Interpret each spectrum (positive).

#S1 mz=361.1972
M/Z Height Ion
70.065 0.20 C4H8N+
72.081 0.18 C4H10N+
74.060 0.08 C3H8NO+
84.045 0.07 C4H6NO+
84.081 0.16 C5H10N+
86.097 1.00 C5H12N+
87.101 0.06
110.071 0.12
116.071 0.14 C5H10NO2+
129.103 0.11 C6H13N2O+
130.087 0.06 C6H12NO2+
132.104 0.13
140.071 0.06 C7H10NO2+
150.094 0.20
156.077 0.15
164.107 0.21 C10H14NO+
186.116 0.13
199.184 0.16
200.128 0.53 C10H18NO3+
203.103 0.08 C8H15N2O4+
210.113 0.07 C11H16NO3+
218.142 0.08
227.176 0.07 C12H23N2O2+
247.129 0.07 C10H19N2O5+
307.165 0.34 C16H23N2O4+ loss of 3 H2O
308.168 0.10
309.180 0.56
325.176 0.24 C16H25N2O5+ loss of 2 H2O
Likely formula C16H28N2O7 ([M+H]+, ion C16H29N2O7+). Estimated probability 0.80. Retention 1.4 min.

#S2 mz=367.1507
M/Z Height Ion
60.045 0.18 C2H6NO+
70.065 0.48 C4H8N+
72.081 0.68 C4H10N+
84.045 0.27 C4H6NO+
84.081 0.74 C5H10N+
86.097 1.00 C5H12N+
87.056 0.17 C3H7N2O+
110.071 0.60
116.071 0.23 C5H10NO2+
120.081 0.53 C8H10N+
129.103 0.25 C6H13N2O+
130.087 0.25 C6H12NO2+
136.076 0.42 C8H10NO+
142.050 0.35 C6H8NO3+
144.081 0.54 C10H10N+
156.081 0.29 C11H10N+
159.113 0.78 C7H15N2O2+
166.086 0.25 C9H12NO2+
182.084 0.19
187.111 0.26 C13H15O+
188.071 0.43 C11H10NO2+
202.089 0.18
217.101 0.19
229.098 0.31 C13H13N2O2+
230.081 0.40 C13H12NO3+
237.138 0.16 C16H17N2+
247.108 0.32 C13H15N2O3+
315.139 0.20
Ion formula probably C17H23N2O7+. A better scan would help confirm this. Estimated probability 0.71. Retention 1.3 min.

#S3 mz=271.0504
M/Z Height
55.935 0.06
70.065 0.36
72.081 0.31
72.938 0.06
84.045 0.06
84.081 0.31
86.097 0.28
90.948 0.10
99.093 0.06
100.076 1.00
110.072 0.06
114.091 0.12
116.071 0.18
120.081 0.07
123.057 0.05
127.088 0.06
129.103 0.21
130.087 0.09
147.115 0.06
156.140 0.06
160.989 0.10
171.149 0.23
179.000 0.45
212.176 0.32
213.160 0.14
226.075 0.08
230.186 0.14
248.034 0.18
Likely iron adduct ion: FeC10H17NO4+. Estimated probability 0.81. Retention 1.3 min.

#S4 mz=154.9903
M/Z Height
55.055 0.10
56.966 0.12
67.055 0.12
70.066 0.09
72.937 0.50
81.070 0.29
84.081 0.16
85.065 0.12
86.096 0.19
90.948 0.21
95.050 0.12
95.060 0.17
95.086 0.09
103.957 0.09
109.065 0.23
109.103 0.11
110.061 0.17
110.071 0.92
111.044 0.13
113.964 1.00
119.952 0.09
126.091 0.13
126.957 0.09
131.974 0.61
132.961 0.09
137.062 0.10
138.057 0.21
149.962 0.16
Likely iron adduct ion: FeC4H7N2O+. Estimated probability 0.95. Retention 1.3 min.

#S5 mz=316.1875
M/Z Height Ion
60.045 0.05 C2H6NO+
70.065 0.34 C4H8N+
72.081 0.24 C4H10N+
74.060 0.06 C3H8NO+
84.045 0.05 C4H6NO+
84.081 0.37 C5H10N+
86.097 1.00 C5H12N+
87.100 0.06
98.097 0.07 C6H12N+
100.076 0.09 C5H10NO+
114.068 0.07
116.071 0.38 C5H10NO2+
120.081 0.09 C8H10N+
128.071 0.14 C6H10NO2+
129.104 0.09
130.086 0.18 C6H12NO2+
142.087 0.05 C7H12NO2+
147.113 0.06 C6H15N2O2+
157.099 0.11
173.129 0.27 C8H17N2O2+
185.092 0.06 C8H13N2O3+
199.181 0.22 C11H23N2O+
201.124 0.14 C9H17N2O3+
203.106 0.07 C13H15O2+
212.176 0.08 C11H22N3O+
227.176 0.08 C12H23N2O2+ loss of C2H3NO3
229.155 0.08 C11H21N2O3+ loss of C3H5NO2
272.197 0.10 C13H26N3O3+ loss of CO2
[M+H]+ of C14H25N3O5; a weak lead is Ser-Leu-Pro, CC(C)CC(NC(=O)C(N)CO)C(=O)N1CCCC1C(=O)O or something close to it. Estimated probability 0.52. Retention 1.4 min.
Structure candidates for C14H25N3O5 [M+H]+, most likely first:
  Ser-Ile-Pro, CCC(C)C(NC(=O)C(N)CO)C(=O)N1CCCC1C(=O)O, p=0.17
  Ser-Leu-Pro, CC(C)CC(NC(=O)C(N)CO)C(=O)N1CCCC1C(=O)O, p=0.05
  Ile-Ser-Pro, CCC(C)C(N)C(=O)NC(CO)C(=O)N1CCCC1C(=O)O, p=0.05
  none of these, p=0.73

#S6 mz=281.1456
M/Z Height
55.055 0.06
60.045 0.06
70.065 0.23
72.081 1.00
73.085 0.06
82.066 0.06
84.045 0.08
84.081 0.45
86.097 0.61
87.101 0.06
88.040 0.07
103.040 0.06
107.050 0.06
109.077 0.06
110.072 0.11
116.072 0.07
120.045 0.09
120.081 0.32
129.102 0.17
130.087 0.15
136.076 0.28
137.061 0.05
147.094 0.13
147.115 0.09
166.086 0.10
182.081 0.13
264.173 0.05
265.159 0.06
Fragments with one fitting formula: 120.081 C8H10N+, 116.072 C5H10NO2+, 109.077 C6H9N2+, 88.040 C3H6NO2+, 86.097 C5H12N+, 84.081 C5H10N+, 84.045 C4H6NO+, 82.066 C5H8N+, 72.081 C4H10N+, 70.065 C4H8N+, 60.045 C2H6NO+, 55.055 C4H7+. Commonly read as 120.081 (phenylalanine immonium), 86.097 (leucine or isoleucine immonium), 84.081 (lysine or pipecolate immonium), though other structures fit. Retention 1.4 min.

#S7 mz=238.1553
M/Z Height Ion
70.065 0.07 C4H8N+
72.081 0.38 C4H10N+
84.045 0.04
84.081 0.15 C5H10N+
86.097 0.18 C5H12N+
108.045 0.04
114.091 0.04
120.081 0.51 C8H10N+
121.084 0.08
125.071 0.18 C6H9N2O+
126.055 0.05 C6H8NO2+
129.103 0.06 C6H13N2O+
130.087 0.05 C6H12NO2+
137.108 0.10 C8H13N2+
138.092 0.05 C8H12NO+
140.071 0.03
147.113 0.06 C6H15N2O2+ loss of C6H5N
148.112 0.05 C10H14N+ loss of C2H6N2O2
155.010 0.05
175.123 0.05 C11H15N2+ loss of CH5NO2
178.134 0.09 C10H16N3+ loss of C2H4O2
179.118 0.12 C10H15N2O+ loss of C2H5NO
192.065 0.03
196.145 1.00 C10H18N3O+ loss of C2H2O
197.148 0.15
211.144 0.04
220.145 0.08 C12H18N3O+ loss of H2O
238.156 0.26 C12H20N3O2+ precursor
Likely formula C12H19N3O2 ([M+H]+, ion C12H20N3O2+). Estimated probability 0.77. Retention 1.4 min.

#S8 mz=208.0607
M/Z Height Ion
84.081 0.02
96.044 0.03
119.086 0.03
147.081 0.06
149.060 0.06 C9H9O2+ loss of CHNO2
162.055 1.00 C9H8NO2+ loss of CH2O2
163.058 0.12
163.075 0.03
208.061 0.17 C10H10NO4+ precursor
Likely formula C10H9NO4 ([M+H]+, ion C10H10NO4+). Estimated probability 0.89. Retention 1.4 min.

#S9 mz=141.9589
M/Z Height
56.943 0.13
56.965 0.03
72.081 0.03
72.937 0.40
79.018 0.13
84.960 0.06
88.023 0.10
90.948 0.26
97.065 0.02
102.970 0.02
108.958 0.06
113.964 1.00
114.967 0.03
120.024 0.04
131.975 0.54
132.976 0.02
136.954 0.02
Likely inorganic or metal-containing ion. Estimated probability 0.80. Retention 1.2 min.

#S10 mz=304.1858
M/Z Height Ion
70.065 0.26 C4H8N+
72.081 0.28 C4H10N+
74.060 0.17 C3H8NO+
84.044 0.09 C4H6NO+
84.081 0.44 C5H10N+
86.097 1.00 C5H12N+
87.101 0.09
88.040 0.08 C3H6NO2+
100.076 0.41 C5H10NO+
110.072 0.11 C5H8N3+
113.071 0.18 C5H9N2O+
116.071 0.21 C5H10NO2+
120.082 0.09
127.052 0.18
127.088 0.09
128.072 0.08
129.102 0.24 C6H13N2O+
130.088 0.14
132.102 0.28 C6H14NO2+
136.076 0.09 C8H10NO+
145.099 0.23
146.081 0.33 C6H12NO3+
158.120 0.08
159.115 0.09
173.059 0.08
173.093 0.19 C7H13N2O3+
187.144 0.12 C9H19N2O2+
259.166 0.13 C12H23N2O4+ loss of CH3NO
Likely formula C13H25N3O5 ([M+H]+, ion C13H26N3O5+). A better scan would help confirm this. Estimated probability 0.90. Retention 1.3 min.

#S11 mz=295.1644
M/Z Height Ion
69.070 0.04 C5H9+
70.065 0.07 C4H8N+
72.081 0.07 C4H10N+
84.045 0.18 C4H6NO+
84.081 0.09 C5H10N+
86.097 1.00 C5H12N+
87.100 0.06
102.055 0.06 C4H8NO2+
119.049 0.02
120.081 0.50 C8H10N+
121.084 0.05
129.102 0.05 C6H13N2O+
130.087 0.03
136.076 0.32 C8H10NO+
137.080 0.03
165.055 0.04
166.086 0.37 C9H12NO2+
167.090 0.04
177.102 0.03
182.081 0.06 C9H12NO3+
186.092 0.04
191.118 0.04
231.113 0.17 C13H15N2O2+ loss of C2H8O2
232.116 0.02
277.118 0.12
278.122 0.02
295.165 0.06 C15H23N2O4+ precursor
Likely H-Tyr-Leu-OH, CC(C)CC(NC(=O)C(N)Cc1ccc(O)cc1)C(=O)O or a close isomer (C15H22N2O4, [M+H]+). Estimated probability 0.76. Retention 1.3 min.

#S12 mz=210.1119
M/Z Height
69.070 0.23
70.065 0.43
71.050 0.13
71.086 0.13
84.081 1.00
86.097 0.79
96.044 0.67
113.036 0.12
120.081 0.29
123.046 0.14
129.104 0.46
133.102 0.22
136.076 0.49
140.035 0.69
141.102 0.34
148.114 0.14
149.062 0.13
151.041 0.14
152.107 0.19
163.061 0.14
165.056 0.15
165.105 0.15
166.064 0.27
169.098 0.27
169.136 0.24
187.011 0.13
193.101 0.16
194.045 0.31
Tentative formulas, best first: C11H16NO3+, score 0.82. The first would be C11H15NO3 as [M+H]+. Under C11H16NO3+: fragments: 152.107 C9H14NO+, 140.035 C6H6NO3+, 136.076 C8H10NO+, 133.102 C10H13+, 123.046 C7H7O2+, 120.081 C8H10N+, 96.044 C5H6NO+, 86.097 C5H12N+, 84.081 C5H10N+, 71.086 C5H11+, 71.050 C4H7O+, 70.065 C4H8N+, 69.070 C5H9+. Retention 1.4 min.

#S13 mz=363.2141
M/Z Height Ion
70.065 0.12 C4H8N+
72.081 0.26 C4H10N+
84.045 0.07 C4H6NO+
84.081 0.13 C5H10N+
86.060 0.36 C4H8NO+
86.097 0.43 C5H12N+
114.066 0.08
120.081 0.06 C8H10N+
128.107 0.24 C7H14NO+
132.102 0.24 C6H14NO2+
150.092 0.34 C9H12NO+
152.107 0.10 C9H14NO+
164.107 0.21 C10H14NO+
166.123 0.06 C10H16NO+
168.102 0.07 C9H14NO2+
186.113 0.20 C9H16NO3+
199.144 0.07 C10H19N2O2+
200.129 0.10 C10H18NO3+
203.139 0.21 C9H19N2O3+
210.113 0.08
217.137 0.08
245.150 0.41 C11H21N2O4+
263.175 0.11 C15H23N2O2+
281.154 0.13
309.180 1.00 C16H25N2O4+ loss of 3 H2O
310.183 0.23
327.192 0.11 C16H27N2O5+ loss of 2 H2O
345.204 0.08 C16H29N2O6+ loss of H2O
Likely formula C16H30N2O7 ([M+H]+, ion C16H31N2O7+). Estimated probability 0.84. Retention 1.3 min.

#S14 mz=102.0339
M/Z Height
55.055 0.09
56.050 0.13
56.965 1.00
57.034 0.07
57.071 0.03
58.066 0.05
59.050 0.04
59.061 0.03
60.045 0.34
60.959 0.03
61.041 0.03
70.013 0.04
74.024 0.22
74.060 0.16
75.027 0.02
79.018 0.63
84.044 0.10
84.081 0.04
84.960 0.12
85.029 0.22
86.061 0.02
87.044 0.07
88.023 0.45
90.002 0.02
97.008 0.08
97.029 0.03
No annotation. Retention 1.3 min.

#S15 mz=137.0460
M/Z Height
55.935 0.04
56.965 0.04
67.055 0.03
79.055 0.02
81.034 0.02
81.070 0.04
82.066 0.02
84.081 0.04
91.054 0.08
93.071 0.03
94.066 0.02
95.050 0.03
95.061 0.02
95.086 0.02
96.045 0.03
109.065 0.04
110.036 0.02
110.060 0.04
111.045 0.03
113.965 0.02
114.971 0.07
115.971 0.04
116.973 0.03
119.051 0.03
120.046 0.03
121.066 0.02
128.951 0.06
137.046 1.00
Likely formula C5H4N4O ([M+H]+, ion C5H5N4O+). Retention 1.2 min.

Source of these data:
Organism or sample type: Mus musculus
MS platform: Q-Exactive
Study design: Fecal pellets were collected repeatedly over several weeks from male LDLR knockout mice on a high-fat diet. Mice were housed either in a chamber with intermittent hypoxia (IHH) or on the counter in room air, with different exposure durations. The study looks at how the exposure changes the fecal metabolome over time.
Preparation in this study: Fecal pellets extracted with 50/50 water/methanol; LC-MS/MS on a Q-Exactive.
Setting: In chamber
Material: feces
Latitude and longitude as deposited: 32.84 N, 117.26 W
Time: collection 1
Extract: 50/50 water/methanol
Cage: 6
Treatment: intermittent hypoxia (IHH)
Genotype: LDLR knockout
Dose: 6 weeks
Medium: high-fat diet
Data set: Mouse Fecal Metabolites
